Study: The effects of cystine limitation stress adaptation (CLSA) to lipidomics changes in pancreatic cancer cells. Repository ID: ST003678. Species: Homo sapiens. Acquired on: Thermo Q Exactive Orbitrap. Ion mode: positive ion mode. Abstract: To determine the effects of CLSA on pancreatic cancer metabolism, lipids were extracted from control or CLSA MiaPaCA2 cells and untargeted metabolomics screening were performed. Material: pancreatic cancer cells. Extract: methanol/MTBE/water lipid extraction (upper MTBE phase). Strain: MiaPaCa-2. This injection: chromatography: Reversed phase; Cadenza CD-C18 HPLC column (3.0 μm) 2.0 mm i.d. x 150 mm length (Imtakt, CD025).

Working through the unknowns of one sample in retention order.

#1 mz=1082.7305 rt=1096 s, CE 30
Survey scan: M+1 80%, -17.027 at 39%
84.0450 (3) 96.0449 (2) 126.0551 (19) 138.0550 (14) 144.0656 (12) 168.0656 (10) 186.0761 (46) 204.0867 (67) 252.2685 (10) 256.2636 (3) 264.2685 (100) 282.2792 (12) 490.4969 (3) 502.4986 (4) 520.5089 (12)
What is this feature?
[M+NH4]+ of C54H100N2O18; a weak lead is CCCCCCCCCCCCCC=CC(O)C(COC1OC(CO)C(OC2OC(CO)C(O)C(OC3OC(CO)C(O)C(O)C3NC(C)=O)C2O)C(O)C1O)NC(=O)CCCCCCCCCCCCCCC or something close to it. Class: Sphingolipids. Confidence 0.52.
Annotated peaks: 502.4986: C34H64NO+; 282.2792: C18H36NO+; 264.2685: C18H34N+; 252.2685: C17H34N+; 204.0867: C8H14NO5+; 186.0761: C8H12NO4+; 168.0656: C8H10NO3+; 144.0656: C6H10NO3+; 138.0550: C7H8NO2+; 126.0551: C6H8NO2+

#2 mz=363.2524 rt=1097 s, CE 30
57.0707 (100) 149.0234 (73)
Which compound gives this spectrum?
[M+H]+ of C22H34O4; a weak lead is Diheptyl phthalate, CCCCCCCOC(=O)c1ccccc1C(=O)OCCCCCCC or something close to it. Class: Benzene and substituted derivatives. Confidence 0.65.
Possible structures for C22H34O4 [M+H]+ (probability): Diisoheptyl phthalate, CC(C)CCCCOC(=O)c1ccccc1C(=O)OCCCCC(C)C, p=30%; Diheptyl phthalate, CCCCCCCOC(=O)c1ccccc1C(=O)OCCCCCCC, p=13%; bis(4,4-dimethylpentyl) benzene-1,2-dicarboxylate, CC(C)(C)CCCOC(=O)c1ccccc1C(=O)OCCCC(C)(C)C, p=8%; bis(2-ethylpentyl) benzene-1,2-dicarboxylate, CCCC(CC)COC(=O)c1ccccc1C(=O)OCC(CC)CCC, p=5%; bis(4-methylhexyl) benzene-1,2-dicarboxylate, CCC(C)CCCOC(=O)c1ccccc1C(=O)OCCCC(C)CC, p=5%; other, p=39%
Annotated peaks: 149.0234: C8H5O3+; 57.0707: C4H9+

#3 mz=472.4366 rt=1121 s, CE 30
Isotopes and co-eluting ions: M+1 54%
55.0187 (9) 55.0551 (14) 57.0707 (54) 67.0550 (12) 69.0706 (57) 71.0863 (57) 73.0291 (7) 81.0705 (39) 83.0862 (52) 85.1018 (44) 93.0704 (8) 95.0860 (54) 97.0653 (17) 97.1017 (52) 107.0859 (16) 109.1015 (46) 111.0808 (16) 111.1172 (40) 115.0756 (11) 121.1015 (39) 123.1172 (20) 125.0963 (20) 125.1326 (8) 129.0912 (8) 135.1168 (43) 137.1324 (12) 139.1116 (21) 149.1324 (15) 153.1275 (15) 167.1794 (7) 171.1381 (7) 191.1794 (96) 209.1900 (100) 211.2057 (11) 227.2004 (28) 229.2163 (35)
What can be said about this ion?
Ion formula probably C28H58NO4+. Confidence 0.55.
Possible structures for C28H54O4 [M+NH4]+ (probability): 8-tetradecanoyloxytetradecanoic acid, CCCCCCCCCCCCCC(=O)OC(CCCCCC)CCCCCCC(=O)O, p=7%; 7-tetradecanoyloxytetradecanoic acid, CCCCCCCCCCCCCC(=O)OC(CCCCCCC)CCCCCC(=O)O, p=6%; 9-tetradecanoyloxytetradecanoic acid, CCCCCCCCCCCCCC(=O)OC(CCCCC)CCCCCCCC(=O)O, p=5%; 3-tetradecanoyloxytetradecanoic acid, CCCCCCCCCCCCCC(=O)OC(CCCCCCCCCCC)CC(=O)O, p=5%; 10-tetradecanoyloxytetradecanoic acid, CCCCCCCCCCCCCC(=O)OC(CCCC)CCCCCCCCC(=O)O, p=4%; other, p=73%
Annotated peaks: 229.2163: C14H29O2+; 227.2004: C14H27O2+; 211.2057: C14H27O+; 209.1900: C14H25O+; 191.1794: C14H23+; 171.1381: C10H19O2+; 167.1794: C12H23+; 153.1275: C10H17O+; 149.1324: C11H17+; 139.1116: C9H15O+; 137.1324: C10H17+; 135.1168: C10H15+; 129.0912: C7H13O2+; 125.1326: C9H17+; 125.0963: C8H13O+; 123.1172: C9H15+; 121.1015: C9H13+; 115.0756: C6H11O2+; 111.1172: C8H15+; 111.0808: C7H11O+; 109.1015: C8H13+; 107.0859: C8H11+; 97.1017: C7H13+; 97.0653: C6H9O+; 95.0860: C7H11+; 93.0704: C7H9+; 85.1018: C6H13+; 83.0862: C6H11+; 81.0705: C6H9+; 73.0291: C3H5O2+; 71.0863: C5H11+; 69.0706: C5H9+; 67.0550: C5H7+; 57.0707: C4H9+; 55.0551: C4H7+; 55.0187: C3H3O+
